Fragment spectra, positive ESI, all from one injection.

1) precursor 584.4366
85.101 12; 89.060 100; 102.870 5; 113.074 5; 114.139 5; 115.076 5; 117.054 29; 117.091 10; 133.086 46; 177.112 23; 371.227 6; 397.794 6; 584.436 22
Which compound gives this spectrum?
Small ions: 117.091 C6H13O2+, 117.054 C5H9O3+, 115.076 C6H11O2+, 89.060 C4H9O2+, 85.101 C6H13+. Possible markers: 89.060 (polyethylene glycol unit). Elutes at 11.1 min.

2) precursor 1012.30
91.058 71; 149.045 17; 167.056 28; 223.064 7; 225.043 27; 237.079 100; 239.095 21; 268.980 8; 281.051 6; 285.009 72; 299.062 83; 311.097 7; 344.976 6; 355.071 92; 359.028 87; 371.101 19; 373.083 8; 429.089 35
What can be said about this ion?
Reads as siloxane background ion. Elutes at 12.0 min.

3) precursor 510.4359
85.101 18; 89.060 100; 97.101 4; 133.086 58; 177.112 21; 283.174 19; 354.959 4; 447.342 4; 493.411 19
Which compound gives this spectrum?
Small ions: 89.060 C4H9O2+, 85.101 C6H13+. Possible markers: 89.060 (polyethylene glycol unit). Elutes at 11.5 min.

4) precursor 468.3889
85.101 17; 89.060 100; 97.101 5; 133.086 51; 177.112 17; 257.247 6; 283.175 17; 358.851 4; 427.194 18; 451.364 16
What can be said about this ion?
Small ions: 89.060 C4H9O2+, 85.101 C6H13+. Possible markers: 89.060 (polyethylene glycol unit). Elutes at 11.4 min.

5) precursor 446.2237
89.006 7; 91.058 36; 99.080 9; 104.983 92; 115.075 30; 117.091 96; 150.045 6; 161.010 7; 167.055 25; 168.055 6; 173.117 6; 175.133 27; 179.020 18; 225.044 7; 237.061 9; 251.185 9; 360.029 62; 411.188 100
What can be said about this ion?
Small ions: 168.055 C10H6N3+, 117.091 C6H13O2+. Elutes at 11.3 min.

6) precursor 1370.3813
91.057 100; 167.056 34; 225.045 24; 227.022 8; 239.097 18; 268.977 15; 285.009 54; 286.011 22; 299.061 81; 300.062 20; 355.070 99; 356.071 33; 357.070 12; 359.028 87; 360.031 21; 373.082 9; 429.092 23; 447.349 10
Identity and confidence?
Reads as siloxane background ion. Elutes at 11.7 min.

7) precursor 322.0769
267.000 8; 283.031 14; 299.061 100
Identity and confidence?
Reads as siloxane background ion. Elutes at 11.2 min.

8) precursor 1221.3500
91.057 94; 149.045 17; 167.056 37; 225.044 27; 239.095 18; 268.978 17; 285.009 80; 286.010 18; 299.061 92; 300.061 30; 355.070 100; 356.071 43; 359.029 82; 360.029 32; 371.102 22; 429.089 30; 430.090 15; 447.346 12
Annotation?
Reads as siloxane background ion. Elutes at 11.1 min.

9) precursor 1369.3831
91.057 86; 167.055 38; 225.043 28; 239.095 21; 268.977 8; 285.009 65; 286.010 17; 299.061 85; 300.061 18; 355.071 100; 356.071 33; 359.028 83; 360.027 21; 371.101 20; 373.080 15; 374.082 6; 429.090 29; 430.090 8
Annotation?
Reads as siloxane background ion. Elutes at 11.8 min.

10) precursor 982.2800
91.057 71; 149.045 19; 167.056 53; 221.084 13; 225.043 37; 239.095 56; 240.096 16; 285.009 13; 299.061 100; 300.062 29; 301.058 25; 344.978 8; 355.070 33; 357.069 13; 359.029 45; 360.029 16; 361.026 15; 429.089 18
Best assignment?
Reads as siloxane background ion. Elutes at 11.9 min.

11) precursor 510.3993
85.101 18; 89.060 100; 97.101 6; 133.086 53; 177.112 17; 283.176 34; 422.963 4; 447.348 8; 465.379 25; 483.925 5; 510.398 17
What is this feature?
Small ions: 133.086 C6H13O3+, 97.101 C7H13+, 89.060 C4H9O2+, 85.101 C6H13+. Possible markers: 133.086 (polyethylene glycol unit), 89.060 (polyethylene glycol unit). Elutes at 11.3 min.

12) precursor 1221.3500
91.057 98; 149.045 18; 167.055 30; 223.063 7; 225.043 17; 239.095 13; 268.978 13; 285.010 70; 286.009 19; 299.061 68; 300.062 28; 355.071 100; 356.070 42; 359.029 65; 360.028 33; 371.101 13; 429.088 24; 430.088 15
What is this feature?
Reads as siloxane background ion. Elutes at 11.5 min.

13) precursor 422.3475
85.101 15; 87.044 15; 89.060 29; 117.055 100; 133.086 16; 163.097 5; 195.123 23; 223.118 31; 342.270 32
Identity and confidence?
Small ions: 117.055 C5H9O3+, 89.060 C4H9O2+, 87.044 C4H7O2+, 85.101 C6H13+. Possible markers: 89.060 (polyethylene glycol unit). Elutes at 11.2 min.

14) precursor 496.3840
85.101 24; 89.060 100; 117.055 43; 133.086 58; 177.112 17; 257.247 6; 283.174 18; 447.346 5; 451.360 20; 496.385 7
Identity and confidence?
Small ions: 117.055 C5H9O3+, 89.060 C4H9O2+, 85.101 C6H13+. Possible markers: 89.060 (polyethylene glycol unit). Elutes at 11.1 min.

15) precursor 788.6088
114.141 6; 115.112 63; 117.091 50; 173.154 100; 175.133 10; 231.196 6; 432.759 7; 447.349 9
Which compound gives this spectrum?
Small ions: 173.154 C10H21O2+, 117.091 C6H13O2+, 115.112 C7H15O+. Elutes at 11.2 min.

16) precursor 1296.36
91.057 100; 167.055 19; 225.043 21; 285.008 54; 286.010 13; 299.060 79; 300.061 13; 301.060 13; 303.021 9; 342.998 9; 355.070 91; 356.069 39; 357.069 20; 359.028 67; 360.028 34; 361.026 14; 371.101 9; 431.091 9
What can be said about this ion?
Reads as siloxane background ion. Elutes at 11.1 min.

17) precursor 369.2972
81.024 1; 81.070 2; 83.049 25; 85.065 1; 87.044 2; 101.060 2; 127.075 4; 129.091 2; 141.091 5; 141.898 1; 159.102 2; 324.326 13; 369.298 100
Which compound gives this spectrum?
Small ions: 159.102 C8H15O3+, 141.091 C8H13O2+, 129.091 C7H13O2+, 101.060 C5H9O2+, 87.044 C4H7O2+, 85.065 C5H9O+, 83.049 C5H7O+, 81.070 C6H9+. Elutes at 11.4 min.

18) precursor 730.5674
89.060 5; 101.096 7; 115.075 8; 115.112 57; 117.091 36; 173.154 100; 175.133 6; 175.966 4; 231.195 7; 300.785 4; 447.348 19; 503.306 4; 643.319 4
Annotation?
Small ions: 173.154 C10H21O2+, 117.091 C6H13O2+, 115.112 C7H15O+. Elutes at 11.1 min.

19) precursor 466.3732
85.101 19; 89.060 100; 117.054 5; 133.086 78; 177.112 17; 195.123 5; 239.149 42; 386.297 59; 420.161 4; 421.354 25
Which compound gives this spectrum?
Small ions: 133.086 C6H13O3+, 117.054 C5H9O3+, 89.060 C4H9O2+, 85.101 C6H13+. Possible markers: 133.086 (polyethylene glycol unit), 89.060 (polyethylene glycol unit). Elutes at 11.3 min.

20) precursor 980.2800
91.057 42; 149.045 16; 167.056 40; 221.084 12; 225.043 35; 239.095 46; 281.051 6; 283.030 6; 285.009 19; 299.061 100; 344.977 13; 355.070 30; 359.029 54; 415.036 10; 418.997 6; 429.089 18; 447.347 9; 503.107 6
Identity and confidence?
Reads as siloxane background ion. Elutes at 11.1 min.

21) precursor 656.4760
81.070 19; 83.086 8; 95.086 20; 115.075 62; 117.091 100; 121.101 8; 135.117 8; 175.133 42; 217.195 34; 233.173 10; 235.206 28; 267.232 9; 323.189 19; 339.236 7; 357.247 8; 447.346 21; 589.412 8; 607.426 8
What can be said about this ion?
Small ions: 135.117 C10H15+, 121.101 C9H13+, 117.091 C6H13O2+, 115.075 C6H11O2+, 95.086 C7H11+, 83.086 C6H11+, 81.070 C6H9+. Elutes at 11.1 min.

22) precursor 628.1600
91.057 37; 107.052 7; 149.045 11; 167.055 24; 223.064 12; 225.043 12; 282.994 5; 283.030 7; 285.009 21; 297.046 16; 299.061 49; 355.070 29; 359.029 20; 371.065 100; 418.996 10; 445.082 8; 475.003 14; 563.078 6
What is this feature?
Reads as siloxane background ion. Elutes at 11.8 min.

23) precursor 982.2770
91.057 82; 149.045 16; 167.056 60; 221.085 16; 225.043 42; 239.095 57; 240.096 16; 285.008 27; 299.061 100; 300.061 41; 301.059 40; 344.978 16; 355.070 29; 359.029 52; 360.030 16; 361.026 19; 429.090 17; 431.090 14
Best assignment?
Reads as siloxane background ion. Elutes at 11.2 min.

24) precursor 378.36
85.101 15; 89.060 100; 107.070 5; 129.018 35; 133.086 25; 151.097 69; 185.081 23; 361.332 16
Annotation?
Small ions: 133.086 C6H13O3+, 107.070 C4H11O3+, 89.060 C4H9O2+, 85.101 C6H13+. Possible markers: 133.086 (polyethylene glycol unit), 89.060 (polyethylene glycol unit). Elutes at 11.6 min.

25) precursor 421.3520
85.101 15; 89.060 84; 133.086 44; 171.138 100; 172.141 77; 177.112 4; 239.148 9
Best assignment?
Small ions: 133.086 C6H13O3+, 89.060 C4H9O2+, 85.101 C6H13+. Possible markers: 133.086 (polyethylene glycol unit), 89.060 (polyethylene glycol unit). Elutes at 11.1 min.

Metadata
Source given for the study: environmental samples
Instrument: Q Exactive
Preparation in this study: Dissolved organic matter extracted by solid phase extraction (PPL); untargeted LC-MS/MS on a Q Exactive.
Sample: extract: solid phase extraction PPL; material: coral reef dissolved organic matter (PPL extract); setting: coral reef incubation experiment
Data set: Coral reef DOM - REACTOME Hawaii 2017
